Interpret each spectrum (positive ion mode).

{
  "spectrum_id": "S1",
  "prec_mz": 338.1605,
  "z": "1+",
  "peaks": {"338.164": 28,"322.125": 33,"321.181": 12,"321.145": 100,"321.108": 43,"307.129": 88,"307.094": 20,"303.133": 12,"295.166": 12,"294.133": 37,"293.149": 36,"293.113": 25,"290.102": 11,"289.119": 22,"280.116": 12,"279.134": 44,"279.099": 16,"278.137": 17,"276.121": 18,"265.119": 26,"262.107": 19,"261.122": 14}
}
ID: Unassigned. tR 183 s.

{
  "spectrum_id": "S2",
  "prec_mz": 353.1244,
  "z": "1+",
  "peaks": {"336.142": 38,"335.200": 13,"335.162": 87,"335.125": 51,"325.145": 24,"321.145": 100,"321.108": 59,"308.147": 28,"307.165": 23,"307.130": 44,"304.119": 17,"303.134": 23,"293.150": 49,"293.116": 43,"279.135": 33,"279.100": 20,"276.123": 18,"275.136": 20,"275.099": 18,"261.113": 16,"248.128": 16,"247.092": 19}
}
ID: Likely iron adduct ion: FeC14H28NO4Na+. Confidence 0.54. tR 232 s.

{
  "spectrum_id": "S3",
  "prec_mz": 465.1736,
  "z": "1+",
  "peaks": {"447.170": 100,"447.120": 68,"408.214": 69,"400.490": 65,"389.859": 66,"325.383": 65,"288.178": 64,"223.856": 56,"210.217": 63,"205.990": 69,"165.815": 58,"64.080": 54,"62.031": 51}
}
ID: Ion formula probably C23H29O10+. A better scan would help confirm this. tR 269 s.

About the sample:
Source given for the study: environmental samples
Acquired on: Q Exactive
Sample metadata: material: deep seawater dissolved organic matter; setting: Eastern Tropical North Pacific, deep water (>500 m)
Dataset: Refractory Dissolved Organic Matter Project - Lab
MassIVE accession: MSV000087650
